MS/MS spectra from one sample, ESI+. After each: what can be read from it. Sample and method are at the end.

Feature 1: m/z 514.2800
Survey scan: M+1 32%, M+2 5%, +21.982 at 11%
69.070  1 = C5H9+; 81.070  2 = C6H9+; 99.081  1 = C6H11O+; 106.065  1 = C7H8N+; 107.049  3 = C7H7O+; 108.081  4 = C7H10N+; 118.066  1 = C8H8N+; 119.049  1 = C8H7O+; 121.065  1 = C8H9O+; 123.044  2 = C7H7O2+; 132.081  1 = C9H10N+; 136.075  1 = C8H10NO+; 147.044  2 = C9H7O2+; 164.072  1; 165.054  1; 212.107  1 = C14H14NO+; 226.124  2; 232.134  1 = C14H18NO2+; 234.149  2 = C14H20NO2+; 258.113  2 = C15H16NO3+; 262.145  1; 271.120  1 = C16H17NO3+•; 272.127  8 = C16H18NO3+; 332.224  1; 338.174  1 = C18H26O6+•; 344.228  1; 350.236  3; 352.194  1; 362.234  1 = C21H32NO4+; 371.150  1 = C21H23O6+; 384.180  2 = C22H26NO5+; 398.196  8 = C23H28NO5+; 450.266  1; 468.276  3 = C28H38NO5+ (CH2O2 lost); 496.280  5; 514.281  100 = precursor
Call: Ion formula probably C29H40NO7+. Elutes at 496 s. Energy setting: 32.

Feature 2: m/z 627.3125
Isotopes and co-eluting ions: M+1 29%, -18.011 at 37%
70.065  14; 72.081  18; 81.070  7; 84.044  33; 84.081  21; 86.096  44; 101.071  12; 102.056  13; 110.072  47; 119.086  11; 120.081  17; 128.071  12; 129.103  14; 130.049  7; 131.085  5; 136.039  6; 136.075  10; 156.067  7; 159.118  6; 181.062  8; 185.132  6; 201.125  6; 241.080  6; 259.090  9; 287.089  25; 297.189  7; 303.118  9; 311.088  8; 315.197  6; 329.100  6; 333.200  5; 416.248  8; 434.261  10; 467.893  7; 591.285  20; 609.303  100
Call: Losses from the precursor: H2O to 609.303. Small ions: 131.085 C10H11+, 130.049 C5H8NO3+, 128.071 C6H10NO2+, 120.081 C8H10N+, 119.086 C9H11+, 101.071 C4H9N2O+, 86.096 C5H12N+, 84.081 C5H10N+, 84.044 C4H6NO+, 81.070 C6H9+, 72.081 C4H10N+, 70.065 C4H8N+. Elutes at 503 s. Energy setting: 32.

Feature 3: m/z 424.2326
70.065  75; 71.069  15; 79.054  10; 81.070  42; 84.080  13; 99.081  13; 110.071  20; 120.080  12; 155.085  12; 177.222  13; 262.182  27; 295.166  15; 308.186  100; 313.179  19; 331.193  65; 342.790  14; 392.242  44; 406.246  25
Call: Small ions: 155.085 C12H11+, 120.080 C8H10N+, 84.080 C5H10N+, 81.070 C6H9+, 79.054 C6H7+, 70.065 C4H8N+. The spectrum may be mixed. Elutes at 494 s. Energy setting: 32.

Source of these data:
Species: Homo sapiens
Mass spectrometer: Thermo Q Exactive HF-X Orbitrap
Birth outcome: Live birth
Material: seminal plasma
Clinical group: normal semen quality
Sample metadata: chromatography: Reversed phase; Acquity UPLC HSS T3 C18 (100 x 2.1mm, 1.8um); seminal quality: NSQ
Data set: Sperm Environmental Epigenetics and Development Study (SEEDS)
